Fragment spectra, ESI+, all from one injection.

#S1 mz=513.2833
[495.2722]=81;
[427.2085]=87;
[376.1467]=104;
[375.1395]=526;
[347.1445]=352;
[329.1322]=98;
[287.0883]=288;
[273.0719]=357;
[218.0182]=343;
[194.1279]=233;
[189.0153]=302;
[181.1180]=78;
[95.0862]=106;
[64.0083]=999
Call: Fragments with one fitting formula: 95.0862 C7H11+. No formula scored well. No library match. RT = 315 s

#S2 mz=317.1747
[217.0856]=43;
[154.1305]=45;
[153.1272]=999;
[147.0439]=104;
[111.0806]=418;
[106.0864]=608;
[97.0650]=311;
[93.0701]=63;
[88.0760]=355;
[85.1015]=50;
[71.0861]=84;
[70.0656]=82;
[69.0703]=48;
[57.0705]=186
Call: Fragments with one fitting formula: 111.0806 C7H11O+, 106.0864 C4H12NO2+, 97.0650 C6H9O+, 93.0701 C7H9+, 88.0760 C4H10NO+, 85.1015 C6H13+, 71.0861 C5H11+, 70.0656 C4H8N+, 57.0705 C4H9+. No formula scored well. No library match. RT = 315 s

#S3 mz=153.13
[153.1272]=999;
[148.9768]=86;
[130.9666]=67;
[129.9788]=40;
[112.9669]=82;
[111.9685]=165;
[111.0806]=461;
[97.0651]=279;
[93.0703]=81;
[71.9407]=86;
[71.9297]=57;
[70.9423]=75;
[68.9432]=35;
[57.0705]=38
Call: Fragments with one fitting formula: 57.0705 C4H9+. No formula scored well. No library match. RT = 315 s

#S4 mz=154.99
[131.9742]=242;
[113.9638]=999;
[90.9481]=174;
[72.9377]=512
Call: Reads as inorganic or metal-containing ion. RT = 316 s

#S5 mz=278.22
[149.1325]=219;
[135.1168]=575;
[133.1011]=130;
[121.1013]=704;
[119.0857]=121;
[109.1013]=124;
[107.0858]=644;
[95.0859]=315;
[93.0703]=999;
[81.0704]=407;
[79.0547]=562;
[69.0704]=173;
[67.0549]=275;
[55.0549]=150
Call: Ion formula probably C18H29O2+. What was isolated is the M+1 isotope of that ion. RT = 317 s

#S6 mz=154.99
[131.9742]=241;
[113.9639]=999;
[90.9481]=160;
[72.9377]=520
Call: Reads as inorganic or metal-containing ion. RT = 319 s

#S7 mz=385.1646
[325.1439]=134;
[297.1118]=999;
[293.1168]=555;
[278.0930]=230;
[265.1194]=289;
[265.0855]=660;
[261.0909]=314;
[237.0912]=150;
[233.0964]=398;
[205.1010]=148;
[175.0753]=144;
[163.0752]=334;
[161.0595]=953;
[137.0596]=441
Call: No formula scored well. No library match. RT = 320 s

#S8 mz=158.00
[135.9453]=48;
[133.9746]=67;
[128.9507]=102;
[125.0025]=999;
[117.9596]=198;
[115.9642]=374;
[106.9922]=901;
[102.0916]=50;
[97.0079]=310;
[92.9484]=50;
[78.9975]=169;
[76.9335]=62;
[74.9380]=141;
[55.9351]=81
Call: Reads as inorganic or metal-containing ion. A better scan would help confirm this. RT = 320 s

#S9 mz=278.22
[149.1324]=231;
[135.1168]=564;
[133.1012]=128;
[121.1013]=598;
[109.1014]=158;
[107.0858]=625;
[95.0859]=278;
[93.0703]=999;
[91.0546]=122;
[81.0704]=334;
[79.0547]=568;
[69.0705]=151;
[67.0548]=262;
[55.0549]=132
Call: Ion formula probably C18H29O2+. What was isolated is the M+1 isotope of that ion. RT = 321 s

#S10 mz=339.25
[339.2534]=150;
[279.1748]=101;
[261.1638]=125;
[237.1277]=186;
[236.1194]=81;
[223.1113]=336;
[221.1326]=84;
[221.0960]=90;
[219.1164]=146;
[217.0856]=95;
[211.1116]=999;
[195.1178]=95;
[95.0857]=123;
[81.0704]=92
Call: Fragments with one fitting formula: 95.0857 C7H11+, 81.0704 C6H9+. No formula scored well. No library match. RT = 321 s

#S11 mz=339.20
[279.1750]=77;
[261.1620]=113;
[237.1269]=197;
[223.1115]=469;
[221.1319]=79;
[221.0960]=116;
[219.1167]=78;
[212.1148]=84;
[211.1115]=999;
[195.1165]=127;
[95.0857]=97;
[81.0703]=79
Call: Fragments with one fitting formula: 95.0857 C7H11+, 81.0703 C6H9+. No formula scored well. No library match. RT = 322 s

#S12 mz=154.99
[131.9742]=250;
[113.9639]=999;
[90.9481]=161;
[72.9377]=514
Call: Reads as inorganic or metal-containing ion. RT = 323 s

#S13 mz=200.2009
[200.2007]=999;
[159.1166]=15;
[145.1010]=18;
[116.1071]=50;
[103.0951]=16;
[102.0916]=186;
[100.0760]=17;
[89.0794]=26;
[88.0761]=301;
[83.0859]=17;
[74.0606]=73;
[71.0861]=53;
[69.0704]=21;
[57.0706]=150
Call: Fragments with one fitting formula: 116.1071 C6H14NO+, 102.0916 C5H12NO+, 100.0760 C5H10NO+, 88.0761 C4H10NO+, 83.0859 C6H11+, 74.0606 C3H8NO+, 71.0861 C5H11+, 69.0704 C5H9+, 57.0706 C4H9+. No formula scored well. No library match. RT = 323 s

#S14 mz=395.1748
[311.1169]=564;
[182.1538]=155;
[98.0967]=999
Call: Fragments with one fitting formula: 98.0967 C6H12N+. No formula scored well. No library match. RT = 323 s

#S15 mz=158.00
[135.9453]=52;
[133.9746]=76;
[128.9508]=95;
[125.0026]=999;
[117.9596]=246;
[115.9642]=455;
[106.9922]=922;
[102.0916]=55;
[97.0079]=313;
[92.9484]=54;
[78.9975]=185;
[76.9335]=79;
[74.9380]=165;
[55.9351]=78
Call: Reads as inorganic or metal-containing ion. A better scan would help confirm this. RT = 323 s

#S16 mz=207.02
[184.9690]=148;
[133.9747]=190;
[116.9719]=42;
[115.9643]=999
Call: Reads as inorganic or metal-containing ion. RT = 324 s

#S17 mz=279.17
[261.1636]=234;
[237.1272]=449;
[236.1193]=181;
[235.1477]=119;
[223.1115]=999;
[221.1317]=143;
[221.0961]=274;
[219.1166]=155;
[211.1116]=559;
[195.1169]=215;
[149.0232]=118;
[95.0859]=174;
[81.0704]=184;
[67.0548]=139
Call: Fragments with one fitting formula: 95.0859 C7H11+, 81.0704 C6H9+, 67.0548 C5H7+. No formula scored well. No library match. RT = 326 s

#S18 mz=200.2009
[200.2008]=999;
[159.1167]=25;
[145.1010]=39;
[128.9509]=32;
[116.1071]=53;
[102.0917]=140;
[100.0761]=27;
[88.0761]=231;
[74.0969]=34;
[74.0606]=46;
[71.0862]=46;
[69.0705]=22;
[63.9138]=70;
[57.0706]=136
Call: Fragments with one fitting formula: 116.1071 C6H14NO+, 102.0917 C5H12NO+, 100.0761 C5H10NO+, 88.0761 C4H10NO+, 74.0969 C4H12N+, 74.0606 C3H8NO+, 71.0862 C5H11+, 69.0705 C5H9+, 57.0706 C4H9+. No formula scored well. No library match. RT = 326 s

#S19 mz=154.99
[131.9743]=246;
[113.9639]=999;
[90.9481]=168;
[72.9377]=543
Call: Reads as inorganic or metal-containing ion. RT = 326 s

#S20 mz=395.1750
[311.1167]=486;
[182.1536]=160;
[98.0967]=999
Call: Fragments with one fitting formula: 98.0967 C6H12N+. No formula scored well. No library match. RT = 327 s

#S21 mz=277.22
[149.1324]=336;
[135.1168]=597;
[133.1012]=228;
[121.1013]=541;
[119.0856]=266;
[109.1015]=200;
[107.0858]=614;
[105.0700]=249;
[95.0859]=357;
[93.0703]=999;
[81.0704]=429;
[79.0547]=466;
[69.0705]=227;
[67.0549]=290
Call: Fragments with one fitting formula: 69.0705 C5H9+, 67.0549 C5H7+. No formula scored well. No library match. RT = 327 s

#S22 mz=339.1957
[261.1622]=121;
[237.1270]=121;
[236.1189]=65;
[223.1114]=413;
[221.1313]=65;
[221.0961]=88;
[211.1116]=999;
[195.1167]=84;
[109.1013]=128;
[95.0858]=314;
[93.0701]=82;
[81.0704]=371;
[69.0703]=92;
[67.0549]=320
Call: Fragments with one fitting formula: 109.1013 C8H13+, 95.0858 C7H11+, 93.0701 C7H9+, 81.0704 C6H9+, 69.0703 C5H9+, 67.0549 C5H7+. No formula scored well. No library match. RT = 329 s

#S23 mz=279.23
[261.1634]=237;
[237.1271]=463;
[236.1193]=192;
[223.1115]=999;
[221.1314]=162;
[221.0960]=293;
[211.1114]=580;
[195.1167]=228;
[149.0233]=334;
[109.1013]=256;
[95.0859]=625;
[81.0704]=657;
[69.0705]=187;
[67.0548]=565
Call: Fragments with one fitting formula: 69.0705 C5H9+, 67.0548 C5H7+. No formula scored well. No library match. RT = 329 s

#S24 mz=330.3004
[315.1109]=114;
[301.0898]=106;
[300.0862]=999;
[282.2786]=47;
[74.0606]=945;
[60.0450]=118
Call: Fragments with one fitting formula: 74.0606 C3H8NO+, 60.0450 C2H6NO+. No formula scored well. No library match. RT = 330 s

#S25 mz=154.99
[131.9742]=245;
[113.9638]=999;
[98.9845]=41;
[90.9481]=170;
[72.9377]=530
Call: Reads as inorganic or metal-containing ion. RT = 330 s

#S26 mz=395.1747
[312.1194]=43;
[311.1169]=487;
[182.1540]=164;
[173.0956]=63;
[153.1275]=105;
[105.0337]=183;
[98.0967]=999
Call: Fragments with one fitting formula: 153.1275 C10H17O+, 98.0967 C6H12N+. No formula scored well. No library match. RT = 330 s

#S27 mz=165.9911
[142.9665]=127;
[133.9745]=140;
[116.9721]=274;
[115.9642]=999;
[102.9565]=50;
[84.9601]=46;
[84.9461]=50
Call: Reads as inorganic or metal-containing ion. RT = 331 s

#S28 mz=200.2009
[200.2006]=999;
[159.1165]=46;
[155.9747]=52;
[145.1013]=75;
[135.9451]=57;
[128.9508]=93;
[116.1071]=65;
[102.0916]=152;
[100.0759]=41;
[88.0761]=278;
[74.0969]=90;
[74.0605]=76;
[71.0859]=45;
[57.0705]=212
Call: Fragments with one fitting formula: 116.1071 C6H14NO+, 102.0916 C5H12NO+, 100.0759 C5H10NO+, 88.0761 C4H10NO+, 74.0969 C4H12N+, 74.0605 C3H8NO+, 71.0859 C5H11+, 57.0705 C4H9+. No formula scored well. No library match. RT = 331 s

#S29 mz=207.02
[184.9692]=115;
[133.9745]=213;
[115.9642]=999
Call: Reads as inorganic or metal-containing ion. RT = 332 s

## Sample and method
Organism: Euphorbiaceae
Instrument: Q-Exactive Plus
Preparation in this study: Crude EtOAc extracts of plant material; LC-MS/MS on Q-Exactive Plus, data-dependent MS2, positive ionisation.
Method: Q-Exactive Plus, ddMS2, positive mode
Extract: ethyl acetate
Material: plant crude extract
Setting: New Caledonia
Dataset: New Caledonian Euphorbiaceae part2
MassIVE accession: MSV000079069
